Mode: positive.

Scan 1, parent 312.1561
mz 69.070 intensity 7 = C5H9+, mz 70.029 intensity 7 = C3H4NO+, mz 70.065 intensity 100 = C4H8N+, mz 72.081 intensity 58 = C4H10N+, mz 74.060 intensity 6 = C3H8NO+, mz 84.045 intensity 11 = C4H6NO+, mz 84.081 intensity 45 = C5H10N+, mz 86.097 intensity 61 = C5H12N+, mz 98.060 intensity 16 = C5H8NO+, mz 110.071 intensity 30, mz 116.071 intensity 47 = C5H10NO2+, mz 120.081 intensity 22 = C8H10N+, mz 129.102 intensity 31, mz 130.086 intensity 6 = C6H12NO2+, mz 136.076 intensity 22 = C8H10NO+, mz 143.118 intensity 13, mz 151.039 intensity 7 = C8H7O3+, mz 152.071 intensity 64 = C8H10NO2+, mz 156.077 intensity 13, mz 169.133 intensity 7, mz 266.113 intensity 17, mz 266.186 intensity 13
Assignment: Tentative composition C17H23NNaO3+. This ion alone may not settle the call. It comes off at 1.4 min.

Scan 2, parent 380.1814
mz 60.045 intensity 9 = C2H6NO+, mz 70.029 intensity 5 = C3H4NO+, mz 70.065 intensity 57 = C4H8N+, mz 72.081 intensity 66 = C4H10N+, mz 84.045 intensity 17 = C4H6NO+, mz 84.081 intensity 40 = C5H10N+, mz 86.096 intensity 73 = C5H12N+, mz 99.055 intensity 9 = C4H7N2O+, mz 101.060 intensity 5 = C5H9O2+, mz 102.055 intensity 5 = C4H8NO2+, mz 110.071 intensity 14 = C5H8N3+, mz 116.071 intensity 27 = C5H10NO2+, mz 120.081 intensity 100 = C8H10N+, mz 121.084 intensity 9, mz 129.102 intensity 22 = C6H13N2O+, mz 130.086 intensity 10 = C6H12NO2+, mz 166.086 intensity 14 = C9H12NO2+, mz 175.119 intensity 5, mz 198.088 intensity 9 = C8H12N3O3+, mz 219.149 intensity 47 = C13H19N2O+, mz 247.144 intensity 11 = C14H19N2O2+, mz 281.113 intensity 13 = C13H17N2O5+ (C5H9NO lost)
Assignment: Tentatively Val-Phe-Asp, CC(C)C(N)C(=O)NC(Cc1ccccc1)C(=O)NC(CC(=O)O)C(=O)O or a related isomer (C18H25N3O6, [M+H]+). Likely class: Polypeptides. It comes off at 1.4 min.
Possible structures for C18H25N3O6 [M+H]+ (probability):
  Val-Phe-Asp, CC(C)C(N)C(=O)NC(Cc1ccccc1)C(=O)NC(CC(=O)O)C(=O)O, p=0.59
  not listed, p=0.41

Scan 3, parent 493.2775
mz 70.065 intensity 57 = C4H8N+, mz 72.081 intensity 36 = C4H10N+, mz 74.060 intensity 15 = C3H8NO+, mz 84.044 intensity 15 = C4H6NO+, mz 84.081 intensity 26 = C5H10N+, mz 86.097 intensity 56 = C5H12N+, mz 110.071 intensity 17 = C5H8N3+, mz 112.112 intensity 33 = C7H14N+, mz 116.071 intensity 40 = C5H10NO2+, mz 120.081 intensity 26 = C8H10N+, mz 129.139 intensity 30 = C7H17N2+, mz 155.118 intensity 19 = C8H15N2O+, mz 164.107 intensity 27 = C10H14NO+, mz 200.129 intensity 54 = C10H18NO3+, mz 212.176 intensity 16 = C11H22N3O+, mz 265.085 intensity 22, mz 307.165 intensity 70 = C16H23N2O4+, mz 308.167 intensity 16, mz 325.175 intensity 19, mz 332.170 intensity 25, mz 343.188 intensity 25 = C19H25N3O3+•, mz 493.283 intensity 100 = C28H37N4O4+ precursor
Assignment: Likely formula C28H36N4O4 ([M+H]+, ion C28H37N4O4+). It comes off at 1.4 min.
Possible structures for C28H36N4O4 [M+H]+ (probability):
  O=C1C2c3cc(ccc3OC2c2ccc(O)cc2)C2CC(O)=NCCCN1CCCCNCCCN2, p=0.44
  O=C1CC2NCCCNCCCCN(CCCN1)C(=O)C=Cc1ccc(O)c(c1)Oc1ccc2cc1, p=0.11
  not listed, p=0.45

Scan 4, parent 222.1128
mz 58.066 intensity 51 = C3H8N+, mz 59.074 intensity 6, mz 70.065 intensity 10 = C4H8N+, mz 72.081 intensity 8 = C4H10N+, mz 84.081 intensity 14 = C5H10N+, mz 86.096 intensity 23 = C5H12N+, mz 90.977 intensity 9, mz 91.054 intensity 14 = C7H7+, mz 93.069 intensity 8 = C7H9+, mz 119.049 intensity 51 = C8H7O+, mz 120.081 intensity 10 = C8H10N+, mz 121.065 intensity 8 = C8H9O+, mz 134.060 intensity 4 = C8H8NO+ (C4H8O2 lost), mz 134.096 intensity 7 = C9H12N+ (C3H4O3 lost), mz 135.044 intensity 10 = C8H7O2+ (C4H9NO lost), mz 136.076 intensity 9 = C8H10NO+ (C4H6O2 lost), mz 163.039 intensity 20 = C9H7O3+ (C3H9N lost), mz 163.076 intensity 7 = C10H11O2+ (C2H5NO lost), mz 178.123 intensity 42 = C11H16NO+ (CO2 lost), mz 192.078 intensity 12 = C11H12O3+•, mz 199.996 intensity 5, mz 222.113 intensity 100 = C12H16NO3+ precursor
Assignment: Tentative composition C12H16NO3+. It comes off at 1.5 min.

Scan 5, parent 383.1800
mz 60.045 intensity 17 = C2H6NO+, mz 70.065 intensity 55 = C4H8N+, mz 72.081 intensity 22 = C4H10N+, mz 74.060 intensity 20 = C3H8NO+, mz 84.081 intensity 21 = C5H10N+, mz 86.097 intensity 36 = C5H12N+, mz 110.071 intensity 17, mz 116.071 intensity 100 = C5H10NO2+, mz 120.081 intensity 42 = C8H10N+, mz 126.055 intensity 23 = C6H8NO2+, mz 138.053 intensity 25 = C5H9NNaO2+, mz 154.050 intensity 18 = C7H8NO3+, mz 166.086 intensity 31 = C9H12NO2+, mz 171.076 intensity 29 = C7H11N2O3+, mz 189.087 intensity 59 = C7H13N2O4+, mz 196.094 intensity 18 = C8H15NNaO3+, mz 217.082 intensity 36 = C8H13N2O5+, mz 251.137 intensity 32 = C11H20N2NaO3+, mz 286.126 intensity 20 = C11H21NNaO6+ (C5H7NO lost), mz 307.129 intensity 18, mz 347.158 intensity 17, mz 383.179 intensity 76 = C16H28N2NaO7+ precursor
Assignment: Tentative composition C16H28N2NaO7+. This ion alone may not settle the call. It comes off at 1.5 min.

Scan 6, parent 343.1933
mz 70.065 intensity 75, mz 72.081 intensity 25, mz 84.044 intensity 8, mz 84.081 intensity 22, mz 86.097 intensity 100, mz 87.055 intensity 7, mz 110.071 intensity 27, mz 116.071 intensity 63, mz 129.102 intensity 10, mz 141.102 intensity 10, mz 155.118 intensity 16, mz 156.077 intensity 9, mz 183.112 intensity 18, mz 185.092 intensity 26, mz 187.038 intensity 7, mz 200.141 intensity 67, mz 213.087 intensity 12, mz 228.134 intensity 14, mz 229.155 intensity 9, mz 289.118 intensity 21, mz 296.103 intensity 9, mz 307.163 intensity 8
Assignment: By mass alone: 116.071 C5H10NO2+, 87.055 C3H7N2O+, 86.097 C5H12N+, 84.081 C5H10N+, 84.044 C4H6NO+, 72.081 C4H10N+, 70.065 C4H8N+. Often a marker: 86.097 (leucine or isoleucine immonium), 84.081 (lysine or pipecolate immonium), 70.065 (proline immonium); isomers are possible. It comes off at 1.5 min.

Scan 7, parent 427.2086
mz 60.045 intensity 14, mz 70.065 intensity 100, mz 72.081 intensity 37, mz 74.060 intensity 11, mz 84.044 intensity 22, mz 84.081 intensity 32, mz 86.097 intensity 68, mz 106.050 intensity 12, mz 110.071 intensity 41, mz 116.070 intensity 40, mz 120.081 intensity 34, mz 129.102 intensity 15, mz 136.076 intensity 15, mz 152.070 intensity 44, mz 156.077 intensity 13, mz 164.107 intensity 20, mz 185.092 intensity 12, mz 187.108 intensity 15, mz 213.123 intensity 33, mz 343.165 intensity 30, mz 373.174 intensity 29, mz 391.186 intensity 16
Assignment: Tentative formulas, best first: C20H31N2O8+, score 0.12. By mass alone: 164.107 C10H14NO+, 136.076 C8H10NO+, 120.081 C8H10N+, 116.070 C5H10NO2+, 106.050 C3H8NO3+, 86.097 C5H12N+, 84.081 C5H10N+, 84.044 C4H6NO+, 74.060 C3H8NO+, 72.081 C4H10N+, 70.065 C4H8N+, 60.045 C2H6NO+. Often a marker: 120.081 (phenylalanine immonium), 86.097 (leucine or isoleucine immonium), 84.081 (lysine or pipecolate immonium); isomers are possible. It comes off at 1.5 min.

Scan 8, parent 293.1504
mz 60.045 intensity 10 = C2H6NO+, mz 70.065 intensity 6 = C4H8N+, mz 84.081 intensity 4 = C5H10N+, mz 86.096 intensity 8 = C5H12N+, mz 115.050 intensity 6 = C4H7N2O2+, mz 132.081 intensity 7 = C9H10N+, mz 144.081 intensity 100 = C10H10N+, mz 145.084 intensity 12, mz 146.060 intensity 7 = C9H8NO+, mz 156.081 intensity 4 = C11H10N+, mz 185.107 intensity 26 = C12H13N2+, mz 188.070 intensity 47 = C11H10NO2+, mz 189.074 intensity 8, mz 205.097 intensity 23 = C11H13N2O2+ (C4H8O2 lost), mz 206.101 intensity 5, mz 246.110 intensity 7, mz 258.112 intensity 10 = C15H16NO3+ (H2O + NH3 lost), mz 275.139 intensity 13 = C15H19N2O3+ (H2O lost), mz 293.151 intensity 8 = C15H21N2O4+ precursor
Assignment: Tentative composition C15H21N2O4+. It comes off at 1.5 min.

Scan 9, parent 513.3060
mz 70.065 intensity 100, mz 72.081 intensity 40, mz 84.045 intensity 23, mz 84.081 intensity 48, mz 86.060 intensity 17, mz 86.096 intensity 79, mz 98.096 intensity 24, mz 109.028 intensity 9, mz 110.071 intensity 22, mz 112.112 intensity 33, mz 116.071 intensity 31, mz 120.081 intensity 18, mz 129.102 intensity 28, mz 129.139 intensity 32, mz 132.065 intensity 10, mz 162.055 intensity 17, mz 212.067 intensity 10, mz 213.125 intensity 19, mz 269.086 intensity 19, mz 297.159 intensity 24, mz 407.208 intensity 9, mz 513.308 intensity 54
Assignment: By mass alone: 132.065 C5H10NO3+, 129.139 C7H17N2+, 120.081 C8H10N+, 116.071 C5H10NO2+, 112.112 C7H14N+, 98.096 C6H12N+, 86.096 C5H12N+, 86.060 C4H8NO+, 84.081 C5H10N+, 84.045 C4H6NO+, 72.081 C4H10N+, 70.065 C4H8N+. Often a marker: 120.081 (phenylalanine immonium), 86.096 (leucine or isoleucine immonium), 84.081 (lysine or pipecolate immonium); isomers are possible. It comes off at 1.5 min.

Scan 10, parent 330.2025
mz 70.065 intensity 34 = C4H8N+, mz 72.081 intensity 12 = C4H10N+, mz 74.060 intensity 9 = C3H8NO+, mz 84.045 intensity 5 = C4H6NO+, mz 84.081 intensity 8 = C5H10N+, mz 86.097 intensity 29 = C5H12N+, mz 101.071 intensity 13 = C4H9N2O+, mz 110.071 intensity 4 = C5H8N3+, mz 116.071 intensity 100 = C5H10NO2+, mz 117.074 intensity 5, mz 129.102 intensity 5 = C6H13N2O+, mz 130.086 intensity 6 = C6H12NO2+, mz 143.118 intensity 6 = C7H15N2O+, mz 151.039 intensity 7 = C8H7O3+, mz 187.144 intensity 89 = C9H19N2O2+, mz 188.147 intensity 11, mz 215.139 intensity 17 = C10H19N2O3+, mz 229.154 intensity 5 = C11H21N2O3+
Assignment: Likely formula C15H27N3O5 ([M+H]+, ion C15H28N3O5+). Likely class: Carboxylic acids and derivatives. It comes off at 1.5 min.
Possible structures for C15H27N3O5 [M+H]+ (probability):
  Thr-Ile-Pro, CCC(C)C(NC(=O)C(N)C(C)O)C(=O)N1CCCC1C(=O)O, p=0.17
  Thr-Leu-Pro, CC(C)CC(NC(=O)C(N)C(C)O)C(=O)N1CCCC1C(=O)O, p=0.09
  not listed, p=0.74

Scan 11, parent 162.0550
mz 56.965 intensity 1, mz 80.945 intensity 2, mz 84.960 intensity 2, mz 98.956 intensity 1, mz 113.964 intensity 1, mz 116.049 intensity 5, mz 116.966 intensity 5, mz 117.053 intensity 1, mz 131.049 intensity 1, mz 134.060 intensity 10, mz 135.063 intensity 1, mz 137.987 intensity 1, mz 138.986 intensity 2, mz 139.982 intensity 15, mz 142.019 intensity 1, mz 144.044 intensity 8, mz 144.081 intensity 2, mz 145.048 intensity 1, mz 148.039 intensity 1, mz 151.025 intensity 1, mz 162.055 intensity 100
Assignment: Likely formula C9H7NO2 ([M+H]+, ion C9H8NO2+). It comes off at 1.5 min.

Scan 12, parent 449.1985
mz 70.065 intensity 44 = C4H8N+, mz 72.081 intensity 26 = C4H10N+, mz 84.044 intensity 15 = C4H6NO+, mz 84.081 intensity 18 = C5H10N+, mz 86.097 intensity 50 = C5H12N+, mz 102.055 intensity 12 = C4H8NO2+, mz 104.053 intensity 9, mz 110.071 intensity 11 = C5H8N3+, mz 116.071 intensity 28 = C5H10NO2+, mz 120.081 intensity 9 = C8H10N+, mz 129.102 intensity 10 = C6H13N2O+, mz 130.086 intensity 9 = C6H12NO2+, mz 136.076 intensity 9 = C8H10NO+, mz 138.053 intensity 9 = C5H9NNaO2+, mz 181.049 intensity 11, mz 235.105 intensity 19, mz 255.096 intensity 11, mz 259.119 intensity 10, mz 308.121 intensity 15 = C12H19N3NaO5+, mz 352.148 intensity 21, mz 405.174 intensity 10, mz 449.199 intensity 100 = C19H30N4NaO7+ precursor
Assignment: Likely formula C19H30N4O7 ([M+Na]+, ion C19H30N4NaO7+). A better scan would help confirm this. It comes off at 1.5 min.

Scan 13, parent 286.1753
mz 70.065 intensity 32 = C4H8N+, mz 72.081 intensity 9 = C4H10N+, mz 75.056 intensity 6 = C2H7N2O+, mz 84.081 intensity 10 = C5H10N+, mz 86.097 intensity 42 = C5H12N+, mz 110.071 intensity 4 = C5H8N3+, mz 112.076 intensity 33 = C6H10NO+, mz 116.071 intensity 100 = C5H10NO2+, mz 117.074 intensity 5, mz 127.087 intensity 7 = C6H11N2O+, mz 129.102 intensity 5 = C6H13N2O+, mz 140.143 intensity 6 = C9H18N+, mz 142.123 intensity 27 = C8H16NO+, mz 143.118 intensity 37 = C7H15N2O+, mz 171.113 intensity 5 = C8H15N2O2+, mz 238.039 intensity 13, mz 256.049 intensity 6, mz 264.018 intensity 44, mz 282.028 intensity 40
Assignment: Likely formula C13H23N3O4 ([M+H]+, ion C13H24N3O4+). Likely class: Carboxylic acids and derivatives. A better scan would help confirm this. It comes off at 1.5 min.
Possible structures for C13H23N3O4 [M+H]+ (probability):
  Gly-Ile-Pro, CCC(C)C(NC(=O)CN)C(=O)N1CCCC1C(=O)O, p=0.35
  not listed, p=0.65

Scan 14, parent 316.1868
mz 60.045 intensity 5 = C2H6NO+, mz 70.065 intensity 21 = C4H8N+, mz 72.081 intensity 11 = C4H10N+, mz 84.081 intensity 6 = C5H10N+, mz 86.097 intensity 98 = C5H12N+, mz 87.055 intensity 5 = C3H7N2O+, mz 87.100 intensity 5, mz 116.071 intensity 100 = C5H10NO2+, mz 117.074 intensity 4, mz 129.102 intensity 5 = C6H13N2O+, mz 162.055 intensity 4 = C9H8NO2+, mz 173.128 intensity 54 = C8H17N2O2+, mz 174.132 intensity 4, mz 199.180 intensity 25 = C11H23N2O+, mz 201.123 intensity 8 = C9H17N2O3+, mz 203.139 intensity 8 = C9H19N2O3+, mz 227.175 intensity 10 = C12H23N2O2+ (C2H3NO3 lost), mz 287.998 intensity 4
Assignment: Tentatively Ser-Leu-Pro, CC(C)CC(NC(=O)C(N)CO)C(=O)N1CCCC1C(=O)O or a related isomer (C14H25N3O5, [M+H]+). Likely class: Carboxylic acids and derivatives. It comes off at 1.6 min.
Possible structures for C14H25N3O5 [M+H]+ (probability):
  Ser-Ile-Pro, CCC(C)C(NC(=O)C(N)CO)C(=O)N1CCCC1C(=O)O, p=0.17
  Ser-Leu-Pro, CC(C)CC(NC(=O)C(N)CO)C(=O)N1CCCC1C(=O)O, p=0.05
  Ile-Ser-Pro, CCC(C)C(N)C(=O)NC(CO)C(=O)N1CCCC1C(=O)O, p=0.05
  not listed, p=0.73

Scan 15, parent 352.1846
mz 70.065 intensity 68 = C4H8N+, mz 72.081 intensity 34 = C4H10N+, mz 74.060 intensity 17 = C3H8NO+, mz 84.045 intensity 19 = C4H6NO+, mz 84.081 intensity 100 = C5H10N+, mz 86.097 intensity 88 = C5H12N+, mz 110.071 intensity 18 = C5H8N3+, mz 116.071 intensity 32 = C5H10NO2+, mz 120.081 intensity 57 = C8H10N+, mz 129.102 intensity 27 = C6H13N2O+, mz 130.086 intensity 29 = C6H12NO2+, mz 138.053 intensity 26, mz 162.055 intensity 42 = C9H8NO2+, mz 166.086 intensity 28 = C9H12NO2+, mz 187.144 intensity 18 = C9H19N2O2+, mz 204.138 intensity 19 = C13H18NO+, mz 211.106 intensity 24, mz 222.149 intensity 37 = C13H20NO2+, mz 255.131 intensity 37, mz 271.060 intensity 15, mz 308.157 intensity 27, mz 352.186 intensity 98 = C17H26N3O5+ precursor
Assignment: Tentative composition C17H26N3O5+. A better scan would help confirm this. It comes off at 1.6 min.
Possible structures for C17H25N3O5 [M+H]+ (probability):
  Gly-Leu-Tyr, CC(C)CC(NC(=O)CN)C(=O)NC(Cc1ccc(O)cc1)C(=O)O, p=0.05
  Gly-Ile-Tyr, CCC(C)C(NC(=O)CN)C(=O)NC(Cc1ccc(O)cc1)C(=O)O, p=0.04
  Ile-Gly-Tyr, CCC(C)C(N)C(=O)NCC(=O)NC(Cc1ccc(O)cc1)C(=O)O, p=0.04
  Leu-Gly-Tyr, CC(C)CC(N)C(=O)NCC(=O)NC(Cc1ccc(O)cc1)C(=O)O, p=0.03
  not listed, p=0.84

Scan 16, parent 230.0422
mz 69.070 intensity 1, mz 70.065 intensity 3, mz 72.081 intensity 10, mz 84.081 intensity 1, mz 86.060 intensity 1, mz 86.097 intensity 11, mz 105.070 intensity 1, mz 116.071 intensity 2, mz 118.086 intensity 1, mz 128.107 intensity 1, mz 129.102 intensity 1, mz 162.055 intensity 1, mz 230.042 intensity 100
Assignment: Tentative composition C10H9NNaO4+. This ion alone may not settle the call. It comes off at 1.6 min.

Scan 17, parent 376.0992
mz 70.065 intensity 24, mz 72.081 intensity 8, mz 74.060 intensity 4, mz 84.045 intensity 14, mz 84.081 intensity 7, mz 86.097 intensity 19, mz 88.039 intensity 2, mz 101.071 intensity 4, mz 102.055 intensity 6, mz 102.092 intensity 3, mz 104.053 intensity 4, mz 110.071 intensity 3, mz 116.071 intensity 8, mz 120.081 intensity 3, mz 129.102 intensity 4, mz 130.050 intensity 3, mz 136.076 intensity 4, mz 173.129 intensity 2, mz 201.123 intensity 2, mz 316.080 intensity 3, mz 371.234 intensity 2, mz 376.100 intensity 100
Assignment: Tentative formulas, best first: C13H18N3O10+, score 0.18; C14H22N3O5S2+, score 0.11. Precursor loses C2H4O2 to 316.080. By mass alone: 136.076 C8H10NO+, 130.050 C5H8NO3+, 120.081 C8H10N+, 116.071 C5H10NO2+, 102.092 C5H12NO+, 102.055 C4H8NO2+, 101.071 C4H9N2O+, 88.039 C3H6NO2+, 86.097 C5H12N+, 84.081 C5H10N+, 84.045 C4H6NO+, 74.060 C3H8NO+, 72.081 C4H10N+, 70.065 C4H8N+. Often a marker: 136.076 (tyrosine immonium), 86.097 (leucine or isoleucine immonium), 84.081 (lysine or pipecolate immonium); isomers are possible. It comes off at 1.6 min.

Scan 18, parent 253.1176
mz 70.065 intensity 10 = C4H8N+, mz 72.081 intensity 4 = C4H10N+, mz 84.081 intensity 13 = C5H10N+, mz 86.097 intensity 17 = C5H12N+, mz 104.107 intensity 14, mz 120.081 intensity 10 = C8H10N+, mz 129.102 intensity 8 = C6H13N2O+, mz 136.076 intensity 14 = C8H10NO+, mz 154.048 intensity 7, mz 162.055 intensity 100 = C9H8NO2+ (C3H9NO2 lost), mz 163.058 intensity 11, mz 190.050 intensity 35 = C10H8NO3+ (C2H9NO lost), mz 191.053 intensity 4, mz 208.061 intensity 48 = C10H10NO4+ (C2H7N lost), mz 208.094 intensity 7, mz 209.064 intensity 7, mz 253.117 intensity 14 = C12H17N2O4+ precursor
Assignment: Likely formula C12H13NO4 ([M+NH4]+, ion C12H17N2O4+). It comes off at 1.6 min.

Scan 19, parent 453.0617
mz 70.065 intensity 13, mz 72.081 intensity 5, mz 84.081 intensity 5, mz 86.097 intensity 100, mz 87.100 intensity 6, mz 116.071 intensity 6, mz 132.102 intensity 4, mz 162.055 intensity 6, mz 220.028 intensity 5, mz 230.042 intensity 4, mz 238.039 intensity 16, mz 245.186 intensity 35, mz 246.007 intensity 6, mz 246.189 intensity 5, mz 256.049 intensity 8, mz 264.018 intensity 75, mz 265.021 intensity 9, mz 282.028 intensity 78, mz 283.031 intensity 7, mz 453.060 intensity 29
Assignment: Tentative formulas, best first: C15H21N2O10S2+, score 0.15; C18H17N2O10S+, score 0.11. By mass alone: 116.071 C5H10NO2+, 86.097 C5H12N+, 84.081 C5H10N+, 70.065 C4H8N+. Often a marker: 86.097 (leucine or isoleucine immonium); isomers are possible. It comes off at 1.6 min.

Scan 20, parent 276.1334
mz 70.065 intensity 5 = C4H8N+, mz 72.081 intensity 6 = C4H10N+, mz 86.097 intensity 9 = C5H12N+, mz 99.055 intensity 9 = C4H7N2O+, mz 130.065 intensity 6 = C9H8N+, mz 132.081 intensity 7 = C9H10N+, mz 144.081 intensity 5 = C10H10N+, mz 146.060 intensity 13 = C9H8NO+, mz 159.092 intensity 6 = C10H11N2+, mz 188.071 intensity 100 = C11H10NO2+ (C3H8N2O lost), mz 189.074 intensity 13, mz 205.097 intensity 51 = C11H13N2O2+ (C3H5NO lost), mz 206.101 intensity 7, mz 230.128 intensity 5 = C13H16N3O+ (CH2O2 lost), mz 276.134 intensity 10 = C14H18N3O3+ precursor
Assignment: Likely Alanyl-tryptophan, CC(N)C(=O)NC(Cc1c[nH]c2ccccc12)C(=O)O or a close isomer (C14H17N3O3, [M+H]+). Likely class: Carboxylic acids and derivatives. It comes off at 1.6 min.
Possible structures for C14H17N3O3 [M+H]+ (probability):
  Alanyl-tryptophan, CC(N)C(=O)NC(Cc1c[nH]c2ccccc12)C(=O)O, p=0.73
  not listed, p=0.27

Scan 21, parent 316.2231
mz 70.065 intensity 4 = C4H8N+, mz 72.081 intensity 100 = C4H10N+, mz 86.096 intensity 9 = C5H12N+, mz 116.071 intensity 18 = C5H10NO2+, mz 171.149 intensity 67 = C9H19N2O+, mz 172.153 intensity 7, mz 173.128 intensity 9 = C8H17N2O2+, mz 199.144 intensity 29 = C10H19N2O2+, mz 217.155 intensity 7 = C10H21N2O3+ (C5H9NO lost)
Assignment: Likely CC(C)C(N)C(=O)NC(C(=O)NC(C(=O)O)C(C)C)C(C)C or a close isomer (C15H29N3O4, [M+H]+). Likely class: Polypeptides. It comes off at 1.6 min.
Possible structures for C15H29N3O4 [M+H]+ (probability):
  CC(C)C(N)C(=O)NC(C(=O)NC(C(=O)O)C(C)C)C(C)C, p=0.71
  not listed, p=0.29

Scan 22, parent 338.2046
mz 70.065 intensity 8 = C4H8N+, mz 72.081 intensity 7 = C4H10N+, mz 84.081 intensity 6 = C5H10N+, mz 86.035 intensity 8, mz 86.097 intensity 10 = C5H12N+, mz 116.070 intensity 4 = C5H10NO2+, mz 120.081 intensity 6 = C8H10N+, mz 130.065 intensity 27 = C9H8N+, mz 131.069 intensity 4, mz 136.076 intensity 4 = C8H10NO+, mz 140.068 intensity 22 = C5H11NNaO2+, mz 146.060 intensity 3 = C9H8NO+, mz 147.064 intensity 4, mz 150.053 intensity 8 = C6H9NNaO2+, mz 164.071 intensity 6 = C9H10NO2+, mz 176.071 intensity 5 = C10H10NO2+, mz 182.081 intensity 7 = C9H12NO3+, mz 234.124 intensity 53, mz 235.127 intensity 11, mz 239.137 intensity 50 = C10H20N2NaO3+ (C5H9NO lost), mz 240.139 intensity 6, mz 338.205 intensity 100 = C15H29N3NaO4+ precursor
Assignment: Likely formula C15H29N3O4 ([M+Na]+, ion C15H29N3NaO4+). It comes off at 1.6 min.
Possible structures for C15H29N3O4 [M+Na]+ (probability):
  CC(C)C(N)C(=O)NC(C(=O)NC(C(=O)O)C(C)C)C(C)C, p=0.23
  not listed, p=0.77

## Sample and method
Sample origin: Mus musculus
Acquired on: Q Exactive
Preparation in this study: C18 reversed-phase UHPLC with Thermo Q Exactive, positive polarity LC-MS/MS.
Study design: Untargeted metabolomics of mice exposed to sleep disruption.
Strain: C57BL/6N
Treatment: sleep disruption (group not specified)
Method: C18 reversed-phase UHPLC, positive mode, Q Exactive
Dataset: ONR MouseStudy
Repository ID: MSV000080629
